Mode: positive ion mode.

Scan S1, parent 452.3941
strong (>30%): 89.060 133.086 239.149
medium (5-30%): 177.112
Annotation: [M+NH4]+ of C24H50O6; probably CCCCCCCCCCCCCCOCCOCCOCCOCCOCCO or a near isomer. (p = 0.74). Observed at 7.6 min.
Ranked candidates for C24H50O6 [M+NH4]+: CCCCCCCCCCCCCCOCCOCCOCCOCCOCCO: 0.74 | other: 0.26
Peaks: m/z 239.149 C10H23O6+

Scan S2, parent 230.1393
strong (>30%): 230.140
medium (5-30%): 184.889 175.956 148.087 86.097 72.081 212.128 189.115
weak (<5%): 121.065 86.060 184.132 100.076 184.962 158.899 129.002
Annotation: Best ion formula, uncertain: C11H20NO4+. Observed at 7.6 min.

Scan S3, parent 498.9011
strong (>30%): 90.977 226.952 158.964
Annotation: Probably not a sample metabolite as such: salt cluster ion, C7H3O10F6Na6+. (p = 0.96). Observed at 7.6 min.

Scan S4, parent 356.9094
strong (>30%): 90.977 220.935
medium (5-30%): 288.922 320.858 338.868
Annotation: Reads as inorganic or metal-containing ion. (p = 0.80). Observed at 7.6 min.

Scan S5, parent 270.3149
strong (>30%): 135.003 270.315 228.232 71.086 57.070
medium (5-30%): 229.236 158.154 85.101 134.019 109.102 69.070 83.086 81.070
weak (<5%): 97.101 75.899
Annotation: Best ion formula, uncertain: C18H40N+. Observed at 7.7 min.

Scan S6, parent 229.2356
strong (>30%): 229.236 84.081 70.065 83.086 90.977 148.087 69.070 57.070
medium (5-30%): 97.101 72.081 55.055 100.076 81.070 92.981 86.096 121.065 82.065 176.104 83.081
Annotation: Best ion formula, uncertain: C14H30NO+. The selected precursor is its M+1 isotope peak. (p = 0.56). Observed at 7.7 min.

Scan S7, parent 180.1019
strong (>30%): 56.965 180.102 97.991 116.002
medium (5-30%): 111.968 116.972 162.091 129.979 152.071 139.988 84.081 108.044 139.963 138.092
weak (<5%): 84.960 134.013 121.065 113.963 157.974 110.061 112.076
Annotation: C10H14NO2+; most likely C10H13NO2 as [M+H]+. No structure assigned. Some main peaks are unassigned, so the spectrum may be mixed. Observed at 7.7 min.

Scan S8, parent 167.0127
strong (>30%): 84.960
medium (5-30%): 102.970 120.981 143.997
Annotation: Reads as inorganic or metal-containing ion. (p = 0.80). Observed at 7.7 min.

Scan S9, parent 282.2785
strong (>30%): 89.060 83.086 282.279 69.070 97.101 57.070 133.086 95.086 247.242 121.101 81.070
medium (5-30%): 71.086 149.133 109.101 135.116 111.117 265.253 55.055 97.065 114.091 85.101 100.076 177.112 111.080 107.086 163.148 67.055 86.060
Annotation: Composition C18H36NO+; not identified further. (p = 1.00). Observed at 7.7 min.
Peaks: m/z 55.055 C4H7+ | m/z 57.070 C4H9+ | m/z 67.055 C5H7+ | m/z 69.070 C5H9+ | m/z 71.086 C5H11+ | m/z 81.070 C6H9+ | m/z 83.086 C6H11+ | m/z 85.101 C6H13+ | m/z 86.060 C4H8NO+ | m/z 95.086 C7H11+ | m/z 97.065 C6H9O+ | m/z 97.101 C7H13+ | m/z 100.076 C5H10NO+ | m/z 107.086 C8H11+ | m/z 109.101 C8H13+ | m/z 111.080 C7H11O+ | m/z 111.117 C8H15+ | m/z 114.091 C6H12NO+ | m/z 121.101 C9H13+ | m/z 135.116 C10H15+ | m/z 149.133 C11H17+ | m/z 247.242 C18H31+ | m/z 265.253 C18H33O+ | m/z 282.279 C18H36NO+ (precursor)

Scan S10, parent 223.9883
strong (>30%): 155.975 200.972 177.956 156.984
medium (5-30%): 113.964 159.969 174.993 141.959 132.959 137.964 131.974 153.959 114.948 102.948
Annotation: Reads as inorganic or metal-containing ion. (p = 0.80). Observed at 7.7 min.

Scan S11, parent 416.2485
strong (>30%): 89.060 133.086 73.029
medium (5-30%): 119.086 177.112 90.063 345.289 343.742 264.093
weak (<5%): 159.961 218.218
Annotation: C17H38NO10+; most likely C17H34O10 as [M+NH4]+. No structure assigned. (p = 0.88). Observed at 7.7 min.
Ranked candidates for C17H34O10 [M+NH4]+: O=COCCOCCOCCOCCOCCOCCOCCOCCO (in silico): 0.21 | other: 0.79
Peaks: m/z 73.029 C3H5O2+ | m/z 89.060 C4H9O2+ | m/z 119.086 C9H11+ | m/z 133.086 C6H13O3+ | m/z 177.112 C8H17O4+

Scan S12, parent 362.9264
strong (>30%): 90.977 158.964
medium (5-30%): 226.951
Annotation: Probably not a sample metabolite as such: salt cluster ion, C5H5O10Na6+. (p = 0.94). Observed at 7.7 min.

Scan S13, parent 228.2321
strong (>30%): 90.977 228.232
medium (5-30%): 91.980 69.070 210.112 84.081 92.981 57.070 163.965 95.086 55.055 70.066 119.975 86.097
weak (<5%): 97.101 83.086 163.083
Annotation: Composition C14H30NO+; not identified further. A better scan would help confirm this. Observed at 7.8 min.

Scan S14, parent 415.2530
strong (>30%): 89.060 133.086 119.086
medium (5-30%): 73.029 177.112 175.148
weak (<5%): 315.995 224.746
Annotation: Likely Nonaethylene glycol, OCCOCCOCCOCCOCCOCCOCCOCCOCCO (C18H38O10, [M+H]+). (p = 0.88). Observed at 7.8 min.
Ranked candidates for C18H38O10 [M+H]+: Nonaethylene glycol, OCCOCCOCCOCCOCCOCCOCCOCCOCCO: 0.88 | other: 0.12
Peaks: m/z 73.029 C3H5O2+ | m/z 89.060 C4H9O2+ from *CCOCCO | m/z 119.086 C9H11+ | m/z 133.086 C6H13O3+ from *CCOCCOCCO | m/z 175.148 C13H19+ | m/z 177.112 C8H17O4+ from *CCOCCOCCOCCO

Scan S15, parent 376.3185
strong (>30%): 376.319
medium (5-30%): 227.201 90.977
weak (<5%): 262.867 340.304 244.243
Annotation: Composition C22H43NNaO2+; not identified further. This ion alone may not settle the call. Observed at 7.8 min.

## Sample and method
Mass spectrometer: Q Exactive
Study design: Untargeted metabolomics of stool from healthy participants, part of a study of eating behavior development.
Run type: blank
Method: C18 RP-UHPLC, Q Exactive, positive mode
Title: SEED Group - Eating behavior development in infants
Tags: Metabolomics
Accession: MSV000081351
